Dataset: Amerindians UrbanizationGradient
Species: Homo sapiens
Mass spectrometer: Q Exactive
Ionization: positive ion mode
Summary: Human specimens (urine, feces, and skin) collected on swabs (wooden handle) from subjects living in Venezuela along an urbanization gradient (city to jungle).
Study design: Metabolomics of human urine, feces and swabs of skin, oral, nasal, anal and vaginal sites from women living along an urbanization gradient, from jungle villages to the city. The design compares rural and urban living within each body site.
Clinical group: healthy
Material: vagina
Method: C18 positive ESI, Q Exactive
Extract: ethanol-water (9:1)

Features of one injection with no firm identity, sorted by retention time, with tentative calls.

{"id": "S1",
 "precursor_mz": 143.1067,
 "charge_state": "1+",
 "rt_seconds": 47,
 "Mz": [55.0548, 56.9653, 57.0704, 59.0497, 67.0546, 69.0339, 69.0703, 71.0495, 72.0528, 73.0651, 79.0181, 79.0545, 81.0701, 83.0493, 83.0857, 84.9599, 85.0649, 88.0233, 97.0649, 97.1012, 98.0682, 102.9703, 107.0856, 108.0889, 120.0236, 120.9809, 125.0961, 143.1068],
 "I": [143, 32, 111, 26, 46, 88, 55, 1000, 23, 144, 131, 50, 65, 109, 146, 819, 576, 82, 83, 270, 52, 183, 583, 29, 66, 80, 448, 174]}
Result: C8H15O2+; most likely C8H14O2 as [M+H]+. No structure assigned.
Fragment ions: 55.0548 C4H7+ loss of C4H8O2; 57.0704 C4H9+ loss of C4H6O2; 67.0546 C5H7+ loss of C3H8O2; 69.0339 C4H5O+ loss of C4H10O; 69.0703 C5H9+ loss of C3H6O2; 71.0495 C4H7O+ loss of C4H8O; 73.0651 C4H9O+ loss of C4H6O; 79.0545 C6H7+ loss of C2H8O2; 81.0701 C6H9+ loss of C2H6O2; 83.0493 C5H7O+ loss of C3H8O; 83.0857 C6H11+ loss of C2H4O2; 85.0649 C5H9O+ loss of C3H6O; 97.0649 C6H9O+ loss of C2H6O; 97.1012 C7H13+ loss of CH2O2; 107.0856 C8H11+ loss of 2 H2O; 125.0961 C8H13O+ loss of H2O; 143.1068 precursor

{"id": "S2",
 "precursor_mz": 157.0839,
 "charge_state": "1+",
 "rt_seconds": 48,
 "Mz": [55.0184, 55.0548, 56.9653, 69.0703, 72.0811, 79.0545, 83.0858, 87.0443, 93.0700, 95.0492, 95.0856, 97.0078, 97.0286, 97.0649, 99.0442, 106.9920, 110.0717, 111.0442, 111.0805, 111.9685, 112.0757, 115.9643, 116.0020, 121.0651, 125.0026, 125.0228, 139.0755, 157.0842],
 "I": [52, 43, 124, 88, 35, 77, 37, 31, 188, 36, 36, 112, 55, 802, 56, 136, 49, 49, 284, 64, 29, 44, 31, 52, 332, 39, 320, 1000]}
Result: Tentative composition C6H14NaO3+. A better scan would help confirm this.

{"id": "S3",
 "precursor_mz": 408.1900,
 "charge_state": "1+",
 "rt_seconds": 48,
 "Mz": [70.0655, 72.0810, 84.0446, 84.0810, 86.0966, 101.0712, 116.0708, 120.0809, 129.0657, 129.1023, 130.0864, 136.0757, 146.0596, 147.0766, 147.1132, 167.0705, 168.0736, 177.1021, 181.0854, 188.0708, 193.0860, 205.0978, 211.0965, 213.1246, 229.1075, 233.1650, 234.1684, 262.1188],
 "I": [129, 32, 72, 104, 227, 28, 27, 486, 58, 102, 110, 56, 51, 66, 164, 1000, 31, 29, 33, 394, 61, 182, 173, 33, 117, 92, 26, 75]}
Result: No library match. Formula: undetermined. Low-mass fragments fit 147.0766 C5H11N2O3+, 129.0657 C5H9N2O2+, 120.0809 C8H10N+, 86.0966 C5H12N+, 84.0810 C5H10N+, 84.0446 C4H6NO+, 70.0655 C4H8N+.
